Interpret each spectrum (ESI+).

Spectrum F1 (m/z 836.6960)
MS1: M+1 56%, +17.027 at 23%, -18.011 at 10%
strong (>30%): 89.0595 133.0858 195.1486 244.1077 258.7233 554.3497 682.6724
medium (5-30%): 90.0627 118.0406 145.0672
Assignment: Best ion formula, uncertain: C50H94NO8+. A better scan would help confirm this. Retention 9.2 min. Energy setting: 35.

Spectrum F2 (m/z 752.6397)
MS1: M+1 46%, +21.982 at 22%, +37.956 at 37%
strong (>30%): 95.0853 [C7H11+] 109.1009 [C8H13+] 453.3576 [C27H49O5+] 467.3736 [C28H51O5+] 479.3733 [C29H51O5+] 493.3890 [C30H53O5+] 563.5031 [C36H67O4+] 577.5189 [C37H69O4+]
medium (5-30%): 465.3576 [C28H49O5+] 481.3892 [C29H53O5+]
Assignment: Best ion formula, uncertain: C45H86NO7+. Retention 9.1 min. Energy setting: 35.

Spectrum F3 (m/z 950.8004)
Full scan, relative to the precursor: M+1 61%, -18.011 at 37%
strong (>30%): 493.3889 [C30H53O5+] 533.4196 [C33H57O5+] 603.5341 [C39H71O4+] 615.4979 633.5077 [C39H69O6+]
medium (5-30%): 109.1008 [C8H13+] 277.2157 [C18H29O2+] 339.2895 [C21H39O3+] 491.3734 [C30H51O5+] 773.6281
Assignment: Best ion formula, uncertain: C57H108NO9+. Retention 9.2 min. Energy setting: 35.

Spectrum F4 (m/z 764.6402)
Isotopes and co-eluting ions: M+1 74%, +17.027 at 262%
strong (>30%): 465.3578 [C28H49O5+] 603.5351 [C39H71O4+]
medium (5-30%): 95.0853 [C7H11+] 109.1010 [C8H13+] 135.1166 [C10H15+] 339.2897 [C21H39O3+] 491.3740 [C30H51O5+] 493.3896 [C30H53O5+] 575.5032 [C37H67O4+] 577.5189 [C37H69O4+]
Assignment: Best ion formula, uncertain: C46H86NO7+. Retention 9.2 min. Energy setting: 35.

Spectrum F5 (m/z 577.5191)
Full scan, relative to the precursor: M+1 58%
strong (>30%): 577.5186 [precursor]
medium (5-30%): 81.0696 [C6H9+] 83.0853 [C6H11+] 85.1010 [C6H13+] 89.0595 95.0853 [C7H11+] 133.0857 177.1119 265.2523 [C18H33O+]
weak (<5%): 97.1010 [C7H13+]
Assignment: C37H69O4+; most likely C37H70O5 as [M+H-H2O]+. No structure assigned. Class: Glycerolipids. Confidence 0.73. Retention 9.2 min. Energy setting: 35.

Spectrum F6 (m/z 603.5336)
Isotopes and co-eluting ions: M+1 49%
strong (>30%): 603.5345 [precursor]
medium (5-30%): 81.0696 [C6H9+] 83.0853 [C6H11+] 95.0853 [C7H11+] 97.1009 [C7H13+] 109.1009 [C8H13+] 121.1008 [C9H13+] 135.1165 [C10H15+] 265.2521 [C18H33O+]
weak (<5%): 89.0594
Assignment: Best ion formula, uncertain: C39H71O4+. The call may need more than this one scan. Confidence 0.70. Retention 9.1 min. Energy setting: 35.

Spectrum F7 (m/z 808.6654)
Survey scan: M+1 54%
strong (>30%): 227.1279 [C12H19O4+] 509.3840 [C30H53O6+] 603.5349 [C39H71O4+]
medium (5-30%): 97.1011 [C7H13+] 125.0960 [C8H13O+] 189.1121 [C9H17O4+] 491.3738 [C30H51O5+] 773.6292 [C48H85O7+ (loss of H2O + NH3)]
weak (<5%): 95.0854 [C7H11+] 339.2898 [C21H39O3+]
Assignment: Best ion formula, uncertain: C48H90NO8+. Retention 9.1 min. Energy setting: 35.

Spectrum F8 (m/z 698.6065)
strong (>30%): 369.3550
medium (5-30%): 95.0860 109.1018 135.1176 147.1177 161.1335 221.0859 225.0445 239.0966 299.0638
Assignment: Best ion formula, uncertain: C45H80NO4+. A better scan would help confirm this. Retention 9.2 min. Energy setting: 35.

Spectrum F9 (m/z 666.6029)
strong (>30%): 87.0439 [C4H7O2+] 89.0595 133.0857 177.1119
medium (5-30%): 90.0629 134.0889 199.1249 367.2852 395.3153 [C24H43O4+] 547.4708
Assignment: C41H80NO5+; most likely C41H76O5 as [M+NH4]+. No structure assigned. A better scan would help confirm this. Confidence 0.93. The spectrum may be mixed. Retention 9.1 min. Energy setting: 35.

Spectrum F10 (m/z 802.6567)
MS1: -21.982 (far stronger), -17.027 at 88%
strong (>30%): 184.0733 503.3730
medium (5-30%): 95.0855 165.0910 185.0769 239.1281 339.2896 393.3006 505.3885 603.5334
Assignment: By mass alone: 165.0910 C10H13O2+, 95.0855 C7H11+. Formula: undetermined. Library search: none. Retention 9.2 min. Energy setting: 35.

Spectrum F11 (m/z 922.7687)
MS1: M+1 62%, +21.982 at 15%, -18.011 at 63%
strong (>30%): 293.2111 [C18H29O3+] 493.3894 [C30H53O5+] 575.5034 [C37H67O4+] 577.5191 [C37H69O4+] 591.4983 [C37H67O5+] 605.4776 [C37H65O6+] 615.4990 631.4929
medium (5-30%): 95.0853 [C7H11+] 467.3739 [C28H51O5+]
Assignment: Best ion formula, uncertain: C55H104NO9+. Retention 9.1 min. Energy setting: 35.

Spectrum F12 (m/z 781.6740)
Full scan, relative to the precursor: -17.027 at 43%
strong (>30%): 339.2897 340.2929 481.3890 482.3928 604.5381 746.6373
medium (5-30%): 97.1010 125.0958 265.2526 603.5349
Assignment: C47H90NO7+; most likely C47H86O7 as [M+NH4]+. No structure assigned. Class: Glycerolipids. The selected precursor is its M+1 isotope peak. Confidence 0.91. Retention 9.2 min. Energy setting: 35.

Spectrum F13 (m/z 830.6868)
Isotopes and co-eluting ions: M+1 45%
strong (>30%): 179.1427 [C12H19O+] 221.1533 [C14H21O2+] 519.4408 [C33H59O4+] 531.4044 [C33H55O5+] 533.4198 [C33H57O5+] 559.4355 [C35H59O5+] 575.5030 [C37H67O4+]
medium (5-30%): 277.2159 [C18H29O2+] 557.4197 [C35H57O5+] 587.4670 [C37H63O5+]
Assignment: C51H92NO7+; most likely C51H88O7 as [M+NH4]+. No structure assigned. Confidence 0.80. Retention 9.2 min. Energy setting: 35.

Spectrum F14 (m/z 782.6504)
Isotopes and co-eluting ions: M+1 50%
strong (>30%): 227.1277 [C12H19O4+] 483.3679 [C28H51O6+] 491.3730 509.3833 [C30H53O6+] 577.5179 [C37H69O4+] 747.6127 [C46H83O7+ (loss of H2O + NH3)]
medium (5-30%): 95.0854 [C7H11+] 97.1010 [C7H13+] 125.0960 [C8H13O+] 189.1120 [C9H17O4+]
Assignment: Best ion formula, uncertain: C46H88NO8+. Retention 9.2 min. Energy setting: 35.

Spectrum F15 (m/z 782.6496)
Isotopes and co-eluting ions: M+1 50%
strong (>30%): 227.1277 [C12H19O4+] 483.3680 [C28H51O6+] 509.3833 [C30H53O6+] 577.5181 [C37H69O4+] 747.6125 [C46H83O7+ (loss of H2O + NH3)]
medium (5-30%): 97.1010 [C7H13+] 109.1010 [C8H13+] 125.0960 [C8H13O+] 189.1120 [C9H17O4+] 491.3732
Assignment: Best ion formula, uncertain: C46H88NO8+. Retention 9.1 min. Energy setting: 35.

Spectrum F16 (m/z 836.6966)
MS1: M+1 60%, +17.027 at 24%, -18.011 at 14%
strong (>30%): 89.0595 339.2900 [C21H39O3+] 537.4146 [C32H57O6+] 603.5347 [C39H71O4+] 653.6027 801.6600 [C50H89O7+ (loss of H2O + NH3)]
medium (5-30%): 121.1010 [C9H13+] 133.0857 177.1120 777.5953
Assignment: Best ion formula, uncertain: C50H94NO8+. Retention 9.1 min. Energy setting: 35.

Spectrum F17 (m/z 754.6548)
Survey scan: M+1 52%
strong (>30%): 313.2734 [C19H37O3+] 339.2895 [C21H39O3+] 455.3734 [C27H51O5+] 481.3887 [C29H53O5+] 577.5184 [C37H69O4+] 719.6179 [C45H83O6+ (loss of H2O + NH3)]
medium (5-30%): 95.0853 [C7H11+] 97.1009 [C7H13+] 109.1009 [C8H13+] 125.0958 [C8H13O+]
Assignment: Best ion formula, uncertain: C45H88NO7+. Retention 9.2 min. Energy setting: 35.

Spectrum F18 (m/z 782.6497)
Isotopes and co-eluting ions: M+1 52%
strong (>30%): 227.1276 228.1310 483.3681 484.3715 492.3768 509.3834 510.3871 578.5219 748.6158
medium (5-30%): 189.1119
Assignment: Composition C46H88NO8+; not identified further. Retention 9.1 min. Energy setting: 35.

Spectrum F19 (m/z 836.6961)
strong (>30%): 89.0595 133.0857 537.4141 [C32H57O6+] 603.5354 [C39H71O4+] 801.6577 [C50H89O7+ (loss of H2O + NH3)]
medium (5-30%): 95.0853 [C7H11+] 177.1119 293.2109 [C18H29O3+] 339.2894 [C21H39O3+] 536.4008
Assignment: Best ion formula, uncertain: C50H94NO8+. The spectrum may be mixed. Retention 9.2 min. Energy setting: 35.

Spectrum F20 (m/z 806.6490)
strong (>30%): 95.0853 [C7H11+] 261.2211 [C18H29O+] 493.4254 [C31H57O4+] 507.3679 515.4093 533.4165 [C31H58NaO5+] 535.4297 573.4879 575.5037 [C37H67O4+] 771.6473
Assignment: Probably HexCer 40:1;O2, C46H89NO8, as [M+Na]+. Another ion of the same compound would help confirm this. Confidence 0.78. The spectrum may be mixed. Retention 9.2 min. Energy setting: 35.

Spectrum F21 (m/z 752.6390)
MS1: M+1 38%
strong (>30%): 95.0853 [C7H11+] 453.3576 [C27H49O5+] 467.3735 [C28H51O5+] 479.3734 [C29H51O5+] 493.3892 [C30H53O5+] 563.5032 [C36H67O4+] 577.5189 [C37H69O4+]
medium (5-30%): 109.1009 [C8H13+] 465.3576 [C28H49O5+] 481.3889 [C29H53O5+]
Assignment: Best ion formula, uncertain: C45H86NO7+. Retention 9.2 min. Energy setting: 35.

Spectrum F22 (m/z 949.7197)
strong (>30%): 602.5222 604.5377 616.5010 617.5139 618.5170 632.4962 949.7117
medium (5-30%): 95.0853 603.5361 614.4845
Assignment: By mass alone: 95.0853 C7H11+. Formula: undetermined. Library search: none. The spectrum may be mixed. Retention 9.1 min. Energy setting: 35.

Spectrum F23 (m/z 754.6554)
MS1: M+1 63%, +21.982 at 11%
strong (>30%): 313.2732 [C19H37O3+] 339.2894 [C21H39O3+] 455.3732 [C27H51O5+] 481.3885 [C29H53O5+] 577.5184 [C37H69O4+] 719.6179 [C45H83O6+ (loss of H2O + NH3)]
medium (5-30%): 95.0852 [C7H11+] 97.1008 [C7H13+] 109.1008 [C8H13+] 125.0957 [C8H13O+]
Assignment: Best ion formula, uncertain: C45H88NO7+. Retention 9.1 min. Energy setting: 35.

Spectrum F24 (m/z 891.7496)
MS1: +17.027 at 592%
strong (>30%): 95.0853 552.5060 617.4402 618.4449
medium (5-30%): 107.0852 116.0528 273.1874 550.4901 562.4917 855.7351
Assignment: Best ion formula, uncertain: C50H104N2O8P+. Another ion of the same compound would help confirm this. Retention 9.2 min. Energy setting: 35.

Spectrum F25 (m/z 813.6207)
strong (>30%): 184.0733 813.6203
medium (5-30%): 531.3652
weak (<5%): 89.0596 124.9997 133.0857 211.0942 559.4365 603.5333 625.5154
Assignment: By mass alone: 89.0596 C4H9O2+. Formula: undetermined. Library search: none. The spectrum may be mixed. Retention 9.2 min. Energy setting: 35.

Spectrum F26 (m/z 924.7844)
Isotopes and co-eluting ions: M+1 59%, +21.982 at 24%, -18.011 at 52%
strong (>30%): 467.3732 [C28H51O5+] 493.3889 [C30H53O5+] 533.4199 577.5184 [C37H69O4+] 615.4978
medium (5-30%): 95.0852 [C7H11+] 507.4044 [C31H55O5+] 589.4818 633.5064 747.6135
Assignment: Best ion formula, uncertain: C55H106NO9+. Retention 9.2 min. Energy setting: 35.

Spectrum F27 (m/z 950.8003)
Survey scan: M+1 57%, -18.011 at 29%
strong (>30%): 493.3888 [C30H53O5+] 533.4196 [C33H57O5+] 603.5342 [C39H71O4+] 615.4979
medium (5-30%): 95.0851 [C7H11+] 109.1008 [C8H13+] 277.2157 [C18H29O2+] 339.2892 [C21H39O3+] 633.5082 [C39H69O6+] 773.6285
Assignment: Best ion formula, uncertain: C57H108NO9+. Retention 9.2 min. Energy setting: 35.

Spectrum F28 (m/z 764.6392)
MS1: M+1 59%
strong (>30%): 465.3573 [C28H49O5+] 491.3730 [C30H51O5+] 603.5342 [C39H71O4+]
medium (5-30%): 95.0850 [C7H11+] 109.1006 [C8H13+] 339.2890 [C21H39O3+] 467.3730 [C28H51O5+] 493.3886 [C30H53O5+] 575.5029 [C37H67O4+] 577.5186 [C37H69O4+]
Assignment: Best ion formula, uncertain: C46H86NO7+. Retention 9.1 min. Energy setting: 35.

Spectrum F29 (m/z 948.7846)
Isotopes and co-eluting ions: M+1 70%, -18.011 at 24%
strong (>30%): 95.0853 [C7H11+] 339.2895 [C21H39O3+] 493.3889 [C30H53O5+] 601.5182 [C39H69O4+] 603.5345 [C39H71O4+] 613.4820 615.4981 [C39H67O5+] 617.5135 [C39H69O5+] 631.4930 [C39H67O6+]
medium (5-30%): 121.1010 [C9H13+]
Assignment: Best ion formula, uncertain: C57H106NO9+. Retention 9.2 min. Energy setting: 35.

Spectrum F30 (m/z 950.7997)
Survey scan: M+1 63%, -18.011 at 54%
strong (>30%): 493.3885 [C30H53O5+] 533.4196 [C33H57O5+] 603.5339 [C39H71O4+] 615.4976
medium (5-30%): 95.0850 [C7H11+] 277.2155 [C18H29O2+] 339.2890 [C21H39O3+] 491.3730 [C30H51O5+] 633.5079 [C39H69O6+] 773.6282
Assignment: Best ion formula, uncertain: C57H108NO9+. Retention 9.1 min. Energy setting: 35.

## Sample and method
Organism or sample type: Homo sapiens
MS platform: Obitrap ID-X Tribrid
This injection: material: tibial bone; time: 2-10 days (fresh, pre-placement); clinical group: deceased body donor; method: reversed-phase C18, positive ESI, lipidomics; decomposition stage: Fresh
Title: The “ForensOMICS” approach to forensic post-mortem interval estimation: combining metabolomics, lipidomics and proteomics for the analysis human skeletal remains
